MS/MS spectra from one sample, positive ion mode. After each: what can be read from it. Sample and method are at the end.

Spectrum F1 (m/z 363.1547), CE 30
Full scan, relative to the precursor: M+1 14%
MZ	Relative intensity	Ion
182.0812	44	C9H12NO3+ (loss of C9H11NO3)
165.0546	54	C9H9O3+ (loss of C9H14N2O3)
152.0567	100
136.0758	43	C8H10NO+
136.0620	11
123.0444	5	C7H7O2+
97.0287	6	C5H5O2+
Identity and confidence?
The ion is C18H23N2O6+. Class: Carboxylic acids and derivatives. Another ion of the same compound would help confirm this. Confidence 0.92. It comes off at 129 s.

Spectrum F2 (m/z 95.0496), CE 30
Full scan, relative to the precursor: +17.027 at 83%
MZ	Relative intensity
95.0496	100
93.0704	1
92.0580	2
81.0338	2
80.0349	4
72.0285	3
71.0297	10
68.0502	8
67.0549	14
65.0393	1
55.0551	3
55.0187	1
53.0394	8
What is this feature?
Neutral losses: CO to 67.0549, C2H2O to 53.0394. Low-mass fragments fit 81.0338 C5H5O+. It comes off at 128 s.

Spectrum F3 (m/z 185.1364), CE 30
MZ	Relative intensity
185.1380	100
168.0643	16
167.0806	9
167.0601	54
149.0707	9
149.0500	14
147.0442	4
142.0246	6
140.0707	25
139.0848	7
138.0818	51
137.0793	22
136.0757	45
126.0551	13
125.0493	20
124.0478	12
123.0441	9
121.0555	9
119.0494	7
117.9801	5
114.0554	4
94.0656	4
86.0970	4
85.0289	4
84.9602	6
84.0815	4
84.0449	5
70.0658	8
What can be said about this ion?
Tentative composition C10H18NO2+. The selected precursor is its M+1 isotope peak. It comes off at 127 s.

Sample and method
Organism: Mus musculus
Acquired on: Thermo Q Exactive Orbitrap
Study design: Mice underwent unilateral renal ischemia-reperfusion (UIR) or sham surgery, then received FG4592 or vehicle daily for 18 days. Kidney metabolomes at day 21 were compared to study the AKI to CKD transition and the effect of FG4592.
Time: day 21 after surgery
Method: positive mode
Strain: C57BL/6
Treatment: unilateral ischemia-reperfusion (UIR)
Material: kidney
Dataset: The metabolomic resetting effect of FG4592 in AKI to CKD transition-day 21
